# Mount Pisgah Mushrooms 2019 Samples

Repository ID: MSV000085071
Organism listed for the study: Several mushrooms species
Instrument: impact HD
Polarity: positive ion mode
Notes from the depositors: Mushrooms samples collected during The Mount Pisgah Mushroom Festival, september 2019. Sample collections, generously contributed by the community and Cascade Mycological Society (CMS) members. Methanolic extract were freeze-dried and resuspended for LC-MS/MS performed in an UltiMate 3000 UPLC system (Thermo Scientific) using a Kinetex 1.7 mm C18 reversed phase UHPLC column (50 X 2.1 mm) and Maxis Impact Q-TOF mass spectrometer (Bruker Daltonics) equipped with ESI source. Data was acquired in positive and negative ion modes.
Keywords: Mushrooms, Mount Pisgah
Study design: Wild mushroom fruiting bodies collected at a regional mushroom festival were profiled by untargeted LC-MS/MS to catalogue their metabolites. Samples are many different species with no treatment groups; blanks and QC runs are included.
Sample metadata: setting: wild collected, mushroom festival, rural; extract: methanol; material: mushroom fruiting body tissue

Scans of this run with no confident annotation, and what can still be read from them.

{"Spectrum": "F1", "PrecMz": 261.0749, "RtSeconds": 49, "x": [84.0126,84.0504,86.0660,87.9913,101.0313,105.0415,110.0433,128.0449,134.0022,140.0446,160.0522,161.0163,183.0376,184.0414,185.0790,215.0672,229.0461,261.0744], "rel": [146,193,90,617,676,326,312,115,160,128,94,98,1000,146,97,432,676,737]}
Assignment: Small ions: 140.0446 C5H6N3O2+.

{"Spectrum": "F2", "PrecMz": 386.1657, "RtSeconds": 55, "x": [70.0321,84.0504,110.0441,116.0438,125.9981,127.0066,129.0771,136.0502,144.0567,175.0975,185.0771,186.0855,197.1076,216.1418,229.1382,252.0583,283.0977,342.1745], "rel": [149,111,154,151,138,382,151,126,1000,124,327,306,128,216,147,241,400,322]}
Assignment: Neutral losses: CO2 to 342.1745.

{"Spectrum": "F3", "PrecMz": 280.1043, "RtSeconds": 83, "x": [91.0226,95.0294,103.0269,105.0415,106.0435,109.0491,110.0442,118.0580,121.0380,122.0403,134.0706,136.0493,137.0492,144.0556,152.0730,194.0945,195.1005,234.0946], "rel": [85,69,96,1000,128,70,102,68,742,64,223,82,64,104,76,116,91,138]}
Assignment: Candidate ion formulas, none certain: C11H14N5O4+ (53% of fragment height). Small ions: 134.0706 C7H8N3+, 109.0491 C3H9O4+.

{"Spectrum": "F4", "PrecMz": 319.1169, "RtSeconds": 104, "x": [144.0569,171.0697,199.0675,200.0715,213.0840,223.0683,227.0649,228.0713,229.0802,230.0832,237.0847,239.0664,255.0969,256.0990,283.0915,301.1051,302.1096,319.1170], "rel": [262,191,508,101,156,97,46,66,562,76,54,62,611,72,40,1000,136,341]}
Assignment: Likely calcium adduct ion: CaC15H23N2OS+.

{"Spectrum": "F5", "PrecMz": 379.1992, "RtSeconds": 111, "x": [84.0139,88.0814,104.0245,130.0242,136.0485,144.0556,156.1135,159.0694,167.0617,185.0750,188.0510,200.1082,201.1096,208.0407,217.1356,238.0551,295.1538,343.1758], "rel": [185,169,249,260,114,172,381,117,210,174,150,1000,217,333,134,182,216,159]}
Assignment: Neutral losses: 2 H2O to 343.1758.

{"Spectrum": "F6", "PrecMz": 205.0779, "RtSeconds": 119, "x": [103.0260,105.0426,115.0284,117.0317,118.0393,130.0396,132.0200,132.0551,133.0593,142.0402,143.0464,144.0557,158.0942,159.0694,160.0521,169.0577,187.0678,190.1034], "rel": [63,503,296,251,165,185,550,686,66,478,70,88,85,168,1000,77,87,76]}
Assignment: No confident match or formula.

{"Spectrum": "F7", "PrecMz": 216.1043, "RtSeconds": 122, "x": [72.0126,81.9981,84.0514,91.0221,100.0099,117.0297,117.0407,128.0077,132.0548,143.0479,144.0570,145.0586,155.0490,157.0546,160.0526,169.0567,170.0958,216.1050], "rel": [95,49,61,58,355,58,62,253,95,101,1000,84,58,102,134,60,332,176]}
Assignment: Not annotated.

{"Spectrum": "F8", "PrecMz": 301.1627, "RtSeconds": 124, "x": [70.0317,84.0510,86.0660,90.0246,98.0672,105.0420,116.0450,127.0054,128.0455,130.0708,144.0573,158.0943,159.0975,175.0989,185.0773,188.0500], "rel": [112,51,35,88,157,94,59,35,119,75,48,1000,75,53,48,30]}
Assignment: Unknown.

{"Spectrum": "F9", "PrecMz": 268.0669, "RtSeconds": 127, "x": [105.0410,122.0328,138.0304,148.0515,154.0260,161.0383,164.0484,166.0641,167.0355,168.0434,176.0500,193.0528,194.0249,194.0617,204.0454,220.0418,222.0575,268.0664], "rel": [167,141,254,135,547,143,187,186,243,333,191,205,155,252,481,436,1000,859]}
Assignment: No annotation.

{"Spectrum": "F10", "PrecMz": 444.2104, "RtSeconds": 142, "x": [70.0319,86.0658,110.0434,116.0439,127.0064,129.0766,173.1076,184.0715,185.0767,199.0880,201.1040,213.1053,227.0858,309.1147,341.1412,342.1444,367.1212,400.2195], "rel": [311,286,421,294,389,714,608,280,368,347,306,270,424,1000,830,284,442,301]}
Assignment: Neutral losses: CO2 to 400.2195. Small ions: 173.1076 C11H13N2+.

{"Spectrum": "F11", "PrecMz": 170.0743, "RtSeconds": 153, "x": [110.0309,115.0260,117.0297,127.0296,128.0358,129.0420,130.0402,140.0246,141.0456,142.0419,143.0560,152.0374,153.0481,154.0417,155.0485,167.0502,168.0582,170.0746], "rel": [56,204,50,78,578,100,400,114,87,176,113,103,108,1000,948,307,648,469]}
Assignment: Neutral losses: NH3 to 153.0481, C2H4 to 142.0419.

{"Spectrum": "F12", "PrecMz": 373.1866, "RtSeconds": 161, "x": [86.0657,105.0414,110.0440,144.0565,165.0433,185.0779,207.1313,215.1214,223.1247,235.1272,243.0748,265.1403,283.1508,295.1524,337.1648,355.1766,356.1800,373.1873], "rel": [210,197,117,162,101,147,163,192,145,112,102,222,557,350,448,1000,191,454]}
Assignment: Neutral losses: 2 H2O to 337.1648.

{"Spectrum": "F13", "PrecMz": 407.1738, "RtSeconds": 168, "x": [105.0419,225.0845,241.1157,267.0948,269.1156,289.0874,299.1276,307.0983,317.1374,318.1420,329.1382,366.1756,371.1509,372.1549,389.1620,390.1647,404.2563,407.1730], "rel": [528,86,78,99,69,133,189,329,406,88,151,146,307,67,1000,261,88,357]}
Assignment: Neutral losses: H2O to 389.1620, 2 H2O to 371.1509.

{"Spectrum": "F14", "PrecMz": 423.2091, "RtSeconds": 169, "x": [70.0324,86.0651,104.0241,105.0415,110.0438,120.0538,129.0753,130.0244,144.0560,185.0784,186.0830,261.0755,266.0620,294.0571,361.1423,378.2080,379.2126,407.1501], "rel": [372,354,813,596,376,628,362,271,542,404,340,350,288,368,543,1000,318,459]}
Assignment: No confident match or formula.

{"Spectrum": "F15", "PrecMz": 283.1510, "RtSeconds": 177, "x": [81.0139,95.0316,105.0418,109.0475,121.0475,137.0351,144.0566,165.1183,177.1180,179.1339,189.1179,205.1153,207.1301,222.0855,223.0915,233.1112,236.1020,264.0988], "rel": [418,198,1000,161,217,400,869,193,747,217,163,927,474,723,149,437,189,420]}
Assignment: Unassigned.
